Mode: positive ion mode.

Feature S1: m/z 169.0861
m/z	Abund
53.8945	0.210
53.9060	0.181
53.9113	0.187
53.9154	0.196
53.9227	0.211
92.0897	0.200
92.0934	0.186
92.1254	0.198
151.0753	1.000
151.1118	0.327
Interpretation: The ion is C9H13O3+. Much of the strong signal is not assigned to this ion. Observed at 6.2 min.

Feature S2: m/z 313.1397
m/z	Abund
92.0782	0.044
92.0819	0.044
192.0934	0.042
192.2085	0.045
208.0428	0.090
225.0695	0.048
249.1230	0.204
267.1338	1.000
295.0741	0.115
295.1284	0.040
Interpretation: Tentative composition C14H21N2O6+. This spectrum alone may not be enough to confirm it. Confidence 0.60. Observed at 4.4 min.
Peaks: 267.1338 C13H19N2O4+ (CH2O2 lost) | 249.1230 C13H17N2O3+ (CH2O2 + H2O lost)

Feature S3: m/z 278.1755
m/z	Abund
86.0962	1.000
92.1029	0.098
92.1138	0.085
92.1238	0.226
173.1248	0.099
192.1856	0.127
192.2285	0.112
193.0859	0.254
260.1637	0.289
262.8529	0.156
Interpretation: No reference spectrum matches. Candidate ion formulas, none certain: C16H24NO3+, score 0.42. Losses from the precursor: H2O to 260.1637. Observed at 8.1 min.

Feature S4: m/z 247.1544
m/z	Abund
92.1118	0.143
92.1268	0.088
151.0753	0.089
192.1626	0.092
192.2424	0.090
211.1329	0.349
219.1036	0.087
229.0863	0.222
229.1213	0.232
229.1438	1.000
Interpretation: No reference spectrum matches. Candidate ion formulas, none certain: C12H23O5+, score 0.24. Losses from the precursor: H2O to 229.1438, 2 H2O to 211.1329. Observed at 7.1 min.

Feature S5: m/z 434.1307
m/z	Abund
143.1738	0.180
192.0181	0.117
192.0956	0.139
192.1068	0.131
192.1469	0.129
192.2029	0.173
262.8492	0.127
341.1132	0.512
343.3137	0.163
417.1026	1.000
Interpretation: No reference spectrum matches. No formula scored well. Losses from the precursor: NH3 to 417.1026. Observed at 4.0 min.

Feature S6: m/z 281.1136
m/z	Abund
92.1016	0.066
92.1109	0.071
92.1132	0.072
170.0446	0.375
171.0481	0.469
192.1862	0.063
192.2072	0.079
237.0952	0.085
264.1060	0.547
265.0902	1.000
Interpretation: Tentative composition C13H17N2O5+. A better scan would help confirm this. Much of the strong signal is not assigned to this ion. Observed at 5.4 min.

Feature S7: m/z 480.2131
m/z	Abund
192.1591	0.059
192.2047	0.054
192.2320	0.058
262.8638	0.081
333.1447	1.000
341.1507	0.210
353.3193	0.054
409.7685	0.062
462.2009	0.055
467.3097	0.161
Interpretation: Tentative composition C26H30N3O6+. Confidence 0.60. Observed at 8.0 min.
Peaks: 462.2009 C26H28N3O5+ (H2O lost) | 341.1507 C22H19N3O+• | 333.1447 C17H21N2O5+

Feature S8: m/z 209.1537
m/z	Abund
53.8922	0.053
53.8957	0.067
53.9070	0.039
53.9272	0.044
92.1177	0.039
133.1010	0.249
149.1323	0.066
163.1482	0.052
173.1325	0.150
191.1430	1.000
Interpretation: Likely formula C13H20O2 ([M+H]+, ion C13H21O2+). Confidence 0.83. Observed at 7.8 min.
Peaks: 191.1430 C13H19O+ (H2O lost) | 173.1325 C13H17+ (2 H2O lost) | 163.1482 C12H19+ (CH2O2 lost) | 149.1323 C11H17+ (C2H4O2 lost) | 133.1010 C10H13+ (C3H8O2 lost)
Chance of each structure for C13H20O2 [M+H]+: CC(=O)C=CC12OC1(C)CCCC2(C)C 46% | CC1CC=C2C(C)(C)CC(=O)CC2(C)O1 8% | 1-(4,4,7a-trimethyl-2,5-dihydro-1-benzofuran-2-yl)ethanol, CC(O)C1C=C2C(C)(C)CC=CC2(C)O1 3% | not listed 43%

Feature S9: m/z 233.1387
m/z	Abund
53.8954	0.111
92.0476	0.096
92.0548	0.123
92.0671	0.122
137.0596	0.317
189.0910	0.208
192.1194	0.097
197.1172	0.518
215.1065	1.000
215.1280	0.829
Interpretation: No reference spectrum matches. No formula scored well. Losses from the precursor: H2O to 215.1280, 2 H2O to 197.1172. Observed at 6.3 min.

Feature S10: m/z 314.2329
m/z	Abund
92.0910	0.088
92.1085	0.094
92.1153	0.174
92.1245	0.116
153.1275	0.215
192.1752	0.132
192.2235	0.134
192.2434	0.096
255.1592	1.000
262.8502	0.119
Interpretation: Tentative composition C17H32NO4+. Confidence 0.60. Observed at 8.4 min.
Peaks: 255.1592 C14H23O4+ (C3H9N lost) | 192.1752 C13H22N+ | 153.1275 C10H17O+

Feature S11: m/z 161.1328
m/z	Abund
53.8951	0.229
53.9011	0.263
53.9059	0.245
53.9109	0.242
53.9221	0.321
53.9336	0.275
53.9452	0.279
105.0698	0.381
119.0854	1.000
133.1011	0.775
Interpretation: Tentative composition C12H17+. A better scan would help confirm this. Much of the strong signal is not assigned to this ion. Observed at 8.3 min.

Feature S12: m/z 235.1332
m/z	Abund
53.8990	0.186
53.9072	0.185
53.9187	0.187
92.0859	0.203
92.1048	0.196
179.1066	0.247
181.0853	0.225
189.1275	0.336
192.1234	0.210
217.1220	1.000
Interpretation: Tentative composition C14H19O3+. Much of the strong signal is not assigned to this ion. Observed at 5.9 min.

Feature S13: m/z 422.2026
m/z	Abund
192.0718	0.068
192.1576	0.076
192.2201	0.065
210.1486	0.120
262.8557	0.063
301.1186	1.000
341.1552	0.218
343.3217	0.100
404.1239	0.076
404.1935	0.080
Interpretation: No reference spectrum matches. No formula scored well. Observed at 4.6 min.

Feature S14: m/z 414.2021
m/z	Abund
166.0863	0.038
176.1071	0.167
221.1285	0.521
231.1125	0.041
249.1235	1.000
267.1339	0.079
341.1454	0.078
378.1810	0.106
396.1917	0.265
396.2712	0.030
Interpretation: [M+H]+ of C22H27N3O5; a weak lead is Phe-Thr-Phe, CC(O)C(NC(=O)C(N)Cc1ccccc1)C(=O)NC(Cc1ccccc1)C(=O)O or something close to it. Confidence 0.51. Observed at 6.0 min.
Peaks: 396.1917 C22H26N3O4+ (H2O lost) | 378.1810 C22H24N3O3+ (2 H2O lost) | 267.1339 C13H19N2O4+ | 249.1235 C13H17N2O3+ | 231.1125 C13H15N2O2+ | 221.1285 C12H17N2O2+ | 176.1071 C11H14NO+
Chance of each structure for C22H27N3O5 [M+H]+: Phe-Thr-Phe, CC(O)C(NC(=O)C(N)Cc1ccccc1)C(=O)NC(Cc1ccccc1)C(=O)O 19% | Thr-Phe-Phe, CC(O)C(N)C(=O)NC(Cc1ccccc1)C(=O)NC(Cc1ccccc1)C(=O)O 4% | not listed 77%

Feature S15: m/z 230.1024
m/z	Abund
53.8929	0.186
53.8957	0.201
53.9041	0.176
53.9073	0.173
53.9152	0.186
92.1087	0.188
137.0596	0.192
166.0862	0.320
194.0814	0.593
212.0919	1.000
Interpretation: Tentative composition C10H16NO5+. Much of the strong signal is not assigned to this ion. Observed at 4.7 min.

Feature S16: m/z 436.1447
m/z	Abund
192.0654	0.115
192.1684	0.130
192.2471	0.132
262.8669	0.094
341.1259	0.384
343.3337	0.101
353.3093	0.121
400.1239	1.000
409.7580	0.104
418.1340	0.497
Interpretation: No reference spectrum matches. No formula scored well. Losses from the precursor: H2O to 418.1340, 2 H2O to 400.1239. Observed at 4.5 min.

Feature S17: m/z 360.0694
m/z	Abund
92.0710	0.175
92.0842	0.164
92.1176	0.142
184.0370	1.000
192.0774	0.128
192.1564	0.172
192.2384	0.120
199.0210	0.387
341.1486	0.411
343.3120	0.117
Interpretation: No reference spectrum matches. No formula scored well. Losses from the precursor: C6H8O6 to 184.0370. Observed at 5.3 min.

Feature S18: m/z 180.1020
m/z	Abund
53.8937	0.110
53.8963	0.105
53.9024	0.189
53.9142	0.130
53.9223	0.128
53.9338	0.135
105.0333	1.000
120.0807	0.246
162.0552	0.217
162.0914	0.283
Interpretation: Likely formula C10H13NO2 ([M+H]+, ion C10H14NO2+). Confidence 0.83. Observed at 7.7 min.
Peaks: 162.0914 C10H12NO+ (H2O lost) | 120.0807 C8H10N+ (C2H4O2 lost) | 105.0333 C7H5O+ (C3H9NO lost)

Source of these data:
Sample origin: Homo sapiens
MS platform: LTQ Orbitrap
Sample: material: urine; method: positive ionization, DDA, LTQ Orbitrap; treatment: blueberry (Vaccinium corymbosum) supplement; time: 30 min
Dataset: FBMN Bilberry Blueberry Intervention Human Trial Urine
